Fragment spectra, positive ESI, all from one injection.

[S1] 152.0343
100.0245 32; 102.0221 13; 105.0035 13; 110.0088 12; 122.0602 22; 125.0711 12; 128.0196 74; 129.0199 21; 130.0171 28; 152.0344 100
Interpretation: No confident formula. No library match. tR 1.2 min.

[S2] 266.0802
84.0809 16 <C5H10N+>; 96.0444 17 <C5H6NO+>; 120.0808 10 <C8H10N+>; 122.0715 18 <C6H8N3+>; 212.0934 13 <C11H10N5+ (loss of H3ClO)>; 220.0830 9; 220.1334 9; 248.0697 100 <C11H11ClN5+ (loss of H2O)>; 249.0738 11; 250.0671 25
Interpretation: Tentative composition C11H13ClN5O+. tR 0.9 min.

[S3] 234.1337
86.0602 53 <C4H8NO+>; 104.0707 100 <C4H10NO2+>; 107.0492 22 <C7H7O+>; 130.0501 29 <C5H8NO3+>; 144.0658 24 <C6H10NO3+ (loss of C4H10O2)>; 164.1073 28; 193.9305 27; 198.1129 34 <C10H16NO3+ (loss of 2 H2O)>; 216.1231 74 <C10H18NO4+ (loss of H2O)>; 234.1339 49 <precursor>
Interpretation: Tentatively Hopantenic acid, CC(C)(CO)C(O)C(=O)NCCCC(=O)O or a related isomer (C10H19NO5, [M+H]+). tR 1.2 min.
Candidates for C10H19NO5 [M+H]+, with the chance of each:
- Hopantenic acid, CC(C)(CO)C(O)C(=O)NCCCC(=O)O, p=33%
- CC(CNC(=O)C(O)C(C)(C)CO)C(=O)O, p=29%
- CC(CC(=O)O)NC(=O)C(O)C(C)(C)CO, p=3%
- none of these, p=35%

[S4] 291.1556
70.0656 13 <C4H8N+>; 72.0811 14 <C4H10N+>; 81.0336 25 <C5H5O+>; 84.0810 13 <C5H10N+>; 86.0602 45 <C4H8NO+>; 86.0966 14 <C5H12N+>; 132.0659 100 <C5H10NO3+>; 160.0606 41 <C6H10NO4+>; 245.1501 24 <C11H21N2O4+ (loss of CH2O2)>; 291.1558 11 <precursor>
Interpretation: Likely formula C12H22N2O6 ([M+H]+, ion C12H23N2O6+). tR 0.9 min.
Candidates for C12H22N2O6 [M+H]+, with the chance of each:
- 2-[2-[bis(carboxymethyl)amino]ethyl-butylamino]acetic acid, CCCCN(CCN(CC(=O)O)CC(=O)O)CC(=O)O, p=10%
- none of these, p=90%

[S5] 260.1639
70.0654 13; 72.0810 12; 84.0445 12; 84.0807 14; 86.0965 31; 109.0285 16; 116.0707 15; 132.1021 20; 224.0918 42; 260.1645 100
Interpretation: Fragments with one fitting formula: 132.1021 C6H14NO2+, 116.0707 C5H10NO2+, 109.0285 C6H5O2+, 86.0965 C5H12N+, 84.0807 C5H10N+, 84.0445 C4H6NO+, 72.0810 C4H10N+, 70.0654 C4H8N+. Often a marker: 86.0965 (leucine or isoleucine immonium), 84.0807 (lysine or pipecolate immonium), 84.0445 (glutamate or glutamine fragment); isomers are possible. No confident formula. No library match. tR 1.1 min.

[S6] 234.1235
58.0656 8 <C3H8N+>; 72.0810 15 <C4H10N+>; 81.0337 12 <C5H5O+>; 107.0492 21 <C7H7O+>; 109.0761 8 <C6H9N2+>; 164.1071 33 <C10H14NO+ (loss of C2H2N2O)>; 190.0979 19 <C10H12N3O+ (loss of C2H4O)>; 193.9307 24; 211.9406 11; 234.1235 100 <precursor>
Interpretation: Likely formula C12H15N3O2 ([M+H]+, ion C12H16N3O2+). This scan alone may not settle the call. tR 1.1 min.
Candidates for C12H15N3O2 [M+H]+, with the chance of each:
- CC1(C)C(=O)NC(=N)N1Cc1cccc(O)c1, p=5%
- CN1C(N)=NC(=O)C1(C)Cc1ccc(O)cc1 (in silico), p=4%
- CC1(CCc2ccc(O)cc2)NC(=O)NC1=N, p=3%
- none of these, p=88%

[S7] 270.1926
70.0654 2 <C4H8N+>; 98.0600 4 <C5H8NO+>; 182.1651 2 <C10H20N3+ (loss of C2H4N2O2)>; 183.1496 14 <C10H19N2O+ (loss of C2H5N3O)>; 210.1603 3 <C11H20N3O+ (loss of CH4N2O)>; 211.1444 57 <C11H19N2O2+ (loss of CH5N3)>; 212.1479 8; 253.1181 2; 253.1658 11 <C12H21N4O2+ (loss of NH3)>; 270.1925 100 <precursor>
Interpretation: Tentatively cyclo(L-Leu-Arg), CC(C)CC1NC(=O)C(CCCNC(=N)N)NC1=O or a related isomer (C12H23N5O2, [M+H]+). tR 0.8 min.
Candidates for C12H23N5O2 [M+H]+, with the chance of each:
- cyclo(L-Leu-Arg), CC(C)CC1NC(=O)C(CCCNC(=N)N)NC1=O, p=36%
- CCC(C)C1NC(=O)C(CCCNC(=N)N)NC1=O (in silico), p=8%
- none of these, p=56%

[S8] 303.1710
70.0654 12 <C4H8N+>; 72.0811 11 <C4H10N+>; 84.0809 14 <C5H10N+>; 86.0966 16 <C5H12N+>; 90.9767 18; 100.0758 17 <C5H10NO+>; 105.0700 100 <C8H9+>; 146.0816 12 <C6H12NO3+>; 285.1235 12; 303.1706 57 <precursor>
Interpretation: Tentative composition C17H23N2O3+. tR 1.1 min.

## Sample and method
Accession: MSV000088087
